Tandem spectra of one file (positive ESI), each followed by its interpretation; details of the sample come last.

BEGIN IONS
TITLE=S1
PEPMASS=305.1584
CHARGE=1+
245.1648 18
185.0814 17 C9H13O4+
157.0133 25 C6H5O5+
143.1067 16 C8H15O2+
129.0181 63 C5H5O4+
125.0960 17 C8H13O+
121.0648 17 C8H9O+
87.0323 24
86.0318 44
85.0284 100 C4H5O2+
END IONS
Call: Best ion formula, uncertain: C14H25O7+. The call may need more than this one scan. RT = 248 s.
Chance of each structure for C14H24O7 [M+H]+: 1,4,7,10,13-pentaoxacyclononadecane-14,19-dione, O=C1CCCCC(=O)OCCOCCOCCOCCO1 (0.10) | none of these (0.90)

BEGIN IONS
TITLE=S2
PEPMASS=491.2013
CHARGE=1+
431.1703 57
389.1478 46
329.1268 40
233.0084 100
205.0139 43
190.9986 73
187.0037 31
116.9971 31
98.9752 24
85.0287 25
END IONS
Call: Likely calcium adduct ion: CaC18H38NO10Na+. RT = 253 s

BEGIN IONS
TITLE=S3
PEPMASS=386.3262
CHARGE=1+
386.3278 100 C22H44NO4+ (precursor)
265.1787 7
157.0491 6 C7H9O4+
147.1169 31 C11H15+
114.0659 6
109.1011 6 C8H13+
105.0697 13 C8H9+
85.0285 43 C4H5O2+
81.0701 15 C6H9+
60.0812 6 C3H10N+
END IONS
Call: Best ion formula, uncertain: C22H44NO4+. RT = 255 s

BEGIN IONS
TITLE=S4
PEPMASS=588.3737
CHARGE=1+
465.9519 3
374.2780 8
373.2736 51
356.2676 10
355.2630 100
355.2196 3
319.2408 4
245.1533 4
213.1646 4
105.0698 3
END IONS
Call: Ion formula C30H54NO10+; adduct and structure open. This scan alone may not settle the call. Much of the strong signal is not assigned to this ion. RT = 263 s

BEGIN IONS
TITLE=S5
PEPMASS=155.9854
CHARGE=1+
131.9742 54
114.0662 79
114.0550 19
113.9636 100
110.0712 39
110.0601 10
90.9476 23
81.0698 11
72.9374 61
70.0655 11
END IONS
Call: Likely iron adduct ion: FeC3H6N3O+. RT = 263 s

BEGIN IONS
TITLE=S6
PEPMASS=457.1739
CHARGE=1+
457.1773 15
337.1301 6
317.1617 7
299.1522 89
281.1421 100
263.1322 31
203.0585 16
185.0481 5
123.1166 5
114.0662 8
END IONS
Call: Precursor loses C6H8O6 to 281.1421. Small ions: 114.0662 C4H8N3O+. RT = 266 s

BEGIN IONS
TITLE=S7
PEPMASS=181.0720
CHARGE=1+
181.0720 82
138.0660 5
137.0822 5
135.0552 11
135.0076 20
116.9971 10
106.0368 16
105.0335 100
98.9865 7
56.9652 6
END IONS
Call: Ion C7H9N4O2+, likely [M+H]+ of C7H8N4O2; structure open. RT = 274 s

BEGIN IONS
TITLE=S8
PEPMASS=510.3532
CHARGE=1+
415.3045 12
414.3001 100 C26H40NO3+
339.2681 30 C24H35O+
321.2578 19 C24H33+
215.1795 10 C16H23+
201.1639 13 C15H21+
175.1479 12 C13H19+
161.1323 10 C12H17+
158.0813 17 C7H12NO3+
76.0395 27 C2H6NO2+
END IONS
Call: Best ion formula, uncertain: C27H48N3O6+. Another ion of the same compound would help confirm this. RT = 274 s

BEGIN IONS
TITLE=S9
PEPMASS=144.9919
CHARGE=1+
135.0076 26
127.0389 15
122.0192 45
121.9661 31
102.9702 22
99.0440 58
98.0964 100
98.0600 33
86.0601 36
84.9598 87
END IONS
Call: Unassigned. RT = 276 s

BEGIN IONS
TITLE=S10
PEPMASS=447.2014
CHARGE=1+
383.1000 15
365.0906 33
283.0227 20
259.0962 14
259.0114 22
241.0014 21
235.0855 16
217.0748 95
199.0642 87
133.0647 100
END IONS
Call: Best ion formula, uncertain: C24H31O8+. This scan alone may not settle the call. Much of the strong signal is not assigned to this ion. RT = 280 s

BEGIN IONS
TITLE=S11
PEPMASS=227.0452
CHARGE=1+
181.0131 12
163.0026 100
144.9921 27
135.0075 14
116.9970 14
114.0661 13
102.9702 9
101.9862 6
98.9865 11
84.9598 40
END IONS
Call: Unknown. RT = 283 s

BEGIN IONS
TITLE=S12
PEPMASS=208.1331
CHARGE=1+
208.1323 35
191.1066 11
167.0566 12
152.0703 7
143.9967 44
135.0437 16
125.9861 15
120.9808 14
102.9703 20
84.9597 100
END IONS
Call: Best ion formula, uncertain: C12H18NO2+. The call may need more than this one scan. Much of the strong signal is not assigned to this ion. RT = 285 s

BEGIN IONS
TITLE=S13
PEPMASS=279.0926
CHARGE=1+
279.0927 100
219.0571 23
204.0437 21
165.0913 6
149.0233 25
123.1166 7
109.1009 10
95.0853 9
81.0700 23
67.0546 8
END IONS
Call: Ion formula C18H16OP+; adduct and structure open. This scan alone may not settle the call. RT = 288 s

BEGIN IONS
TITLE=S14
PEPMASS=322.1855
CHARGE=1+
259.1528 5
231.0865 8
213.0752 8
203.0914 6 C9H15O5+
185.0807 58
157.0132 69 C6H5O5+
147.0288 13 C5H7O5+
139.0025 20
129.0181 100 C5H5O4+
57.0702 5 C4H9+
END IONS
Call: [M+NH4]+ of C14H24O7; a weak lead is 1,3-Dibutyl citrate, CCCCOC(=O)CC(O)(CC(=O)OCCCC)C(=O)O or something close to it. RT = 290 s.
Chance of each structure for C14H24O7 [M+NH4]+: 1,3-Dibutyl citrate, CCCCOC(=O)CC(O)(CC(=O)OCCCC)C(=O)O (0.28) | 5-butoxy-3-butoxycarbonyl-3-hydroxy-5-oxopentanoic acid, CCCCOC(=O)CC(O)(CC(=O)O)C(=O)OCCCC (0.09) | none of these (0.63)

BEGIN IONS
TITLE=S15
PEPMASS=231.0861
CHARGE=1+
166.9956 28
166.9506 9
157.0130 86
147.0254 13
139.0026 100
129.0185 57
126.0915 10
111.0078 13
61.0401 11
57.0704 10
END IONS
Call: Best ion formula, uncertain: C10H15O6+. The call may need more than this one scan. Much of the strong signal is not assigned to this ion. RT = 290 s

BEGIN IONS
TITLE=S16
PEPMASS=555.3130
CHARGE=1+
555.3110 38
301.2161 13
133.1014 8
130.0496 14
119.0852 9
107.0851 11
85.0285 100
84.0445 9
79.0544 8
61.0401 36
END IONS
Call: Small ions: 133.1014 C10H13+, 130.0496 C5H8NO3+, 119.0852 C9H11+, 107.0851 C8H11+, 85.0285 C4H5O2+, 84.0445 C4H6NO+, 79.0544 C6H7+. RT = 293 s

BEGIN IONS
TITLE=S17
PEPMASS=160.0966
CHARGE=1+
160.0974 31 C7H14NO3+ (precursor)
150.9800 72
142.0863 74 C7H12NO2+
132.9694 100
100.0757 74 C5H10NO+
98.0600 53 C5H8NO+
85.0648 36 C5H9O+
76.0395 38 C2H6NO2+
72.0810 47 C4H10N+
57.0703 66 C4H9+
END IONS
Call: Ion C7H14NO3+, likely [M+H]+ of C7H13NO3; structure open. RT = 294 s.
Chance of each structure for C7H13NO3 [M+H]+: Gly-C5:0, CCCCC(=O)NCC(=O)O (0.07) | Isovalerylglycine, CC(C)CC(=O)NCC(=O)O (0.04) | 2-methylbutyrylglycine, CCC(C)C(=O)NCC(=O)O (0.03) | none of these (0.86)

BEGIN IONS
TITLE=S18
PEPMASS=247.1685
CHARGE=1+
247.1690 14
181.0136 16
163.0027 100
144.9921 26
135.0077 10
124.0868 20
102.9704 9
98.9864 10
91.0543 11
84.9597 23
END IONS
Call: Small ions: 124.0868 C6H10N3+, 91.0543 C7H7+. RT = 294 s

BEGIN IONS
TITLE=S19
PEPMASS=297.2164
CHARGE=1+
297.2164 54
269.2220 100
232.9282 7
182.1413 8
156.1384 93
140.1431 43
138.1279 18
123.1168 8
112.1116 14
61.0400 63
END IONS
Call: Formula candidates: C16H29N2O3+, score 0.51. The first would be C16H28N2O3 as [M+H]+. If C16H29N2O3+: assigned ions: 269.2220 C15H29N2O2+, 156.1384 C9H18NO+, 140.1431 C9H18N+, 138.1279 C9H16N+, 123.1168 C9H15+, 112.1116 C7H14N+. Precursor loses CO to 269.2220. RT = 298 s

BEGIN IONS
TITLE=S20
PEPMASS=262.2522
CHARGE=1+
262.2527 100 C18H32N+ (precursor)
226.7739 3
193.0020 6
178.1590 27 C12H20N+
160.9632 3
120.0800 3 C8H10N+
109.1009 3 C8H13+
107.8648 3
84.0364 3
83.0218 11
END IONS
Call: Best ion formula, uncertain: C18H32N+. RT = 299 s

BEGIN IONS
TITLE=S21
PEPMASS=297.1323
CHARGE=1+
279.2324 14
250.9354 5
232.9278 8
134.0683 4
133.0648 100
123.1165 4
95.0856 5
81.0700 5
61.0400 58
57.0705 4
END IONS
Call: Small ions: 95.0856 C7H11+, 81.0700 C6H9+. RT = 301 s

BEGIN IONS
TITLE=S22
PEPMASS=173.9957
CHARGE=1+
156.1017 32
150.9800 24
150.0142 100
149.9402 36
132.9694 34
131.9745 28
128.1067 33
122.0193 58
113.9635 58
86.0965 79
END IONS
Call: Unknown. RT = 313 s

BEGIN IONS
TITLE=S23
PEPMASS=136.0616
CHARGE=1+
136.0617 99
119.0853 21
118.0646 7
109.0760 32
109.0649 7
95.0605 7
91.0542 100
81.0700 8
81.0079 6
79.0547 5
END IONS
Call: Best ion formula, uncertain: C5H6N5+. RT = 322 s

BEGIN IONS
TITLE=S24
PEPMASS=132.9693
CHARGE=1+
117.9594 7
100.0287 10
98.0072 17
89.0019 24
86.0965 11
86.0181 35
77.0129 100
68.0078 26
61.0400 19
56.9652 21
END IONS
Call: No confident match or formula. RT = 349 s

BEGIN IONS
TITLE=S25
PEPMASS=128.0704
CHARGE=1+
128.0705 100 C6H10NO2+ (precursor)
110.0601 29 C6H8NO+
107.9742 18
100.0757 30 C5H10NO+
89.9636 92
86.0601 44 C4H8NO+
84.0808 31 C5H10N+
84.0444 27 C4H6NO+
82.0652 82 C5H8N+
61.0400 46
END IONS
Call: Ion formula C6H10NO2+; adduct and structure open. Another ion of the same compound would help confirm this. RT = 356 s

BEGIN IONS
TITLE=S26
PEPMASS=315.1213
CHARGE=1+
288.0943 3
252.1319 3
250.9380 4
232.9282 12
149.0597 100 C9H9O2+
105.0335 17 C7H5O+
99.0429 2
60.0721 2
55.9856 2
END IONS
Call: Tentatively Diethylene glycol dibenzoate, O=C(OCCOCCOC(=O)c1ccccc1)c1ccccc1 (C18H18O5, [M+H]+). RT = 373 s.
Chance of each structure for C18H18O5 [M+H]+: Diethylene glycol dibenzoate, O=C(OCCOCCOC(=O)c1ccccc1)c1ccccc1 (0.62) | none of these (0.38)

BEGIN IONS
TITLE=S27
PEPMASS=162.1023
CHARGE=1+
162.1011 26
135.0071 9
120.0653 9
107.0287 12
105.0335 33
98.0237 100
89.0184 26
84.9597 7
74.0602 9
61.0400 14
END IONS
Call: No annotation. RT = 404 s

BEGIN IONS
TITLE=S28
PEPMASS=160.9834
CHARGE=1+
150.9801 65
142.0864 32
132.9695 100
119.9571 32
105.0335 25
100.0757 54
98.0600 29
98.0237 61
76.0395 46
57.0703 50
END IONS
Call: No confident match or formula. RT = 431 s

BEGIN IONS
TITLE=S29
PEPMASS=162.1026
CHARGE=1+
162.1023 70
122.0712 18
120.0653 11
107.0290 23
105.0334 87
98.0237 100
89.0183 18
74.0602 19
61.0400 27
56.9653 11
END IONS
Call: Best ion formula, uncertain: C9H12N3+. The call may need more than this one scan. Much of the strong signal is not assigned to this ion. RT = 445 s

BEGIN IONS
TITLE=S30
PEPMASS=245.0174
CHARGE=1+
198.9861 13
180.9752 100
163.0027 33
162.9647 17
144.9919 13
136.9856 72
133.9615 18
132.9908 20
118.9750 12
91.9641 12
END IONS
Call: Reads as inorganic or metal-containing ion. RT = 458 s

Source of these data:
Species: Homo sapiens
MS platform: Q Exactive
Sample: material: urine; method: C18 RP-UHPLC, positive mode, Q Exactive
Title: IIN - Seed Urine Data
Accession: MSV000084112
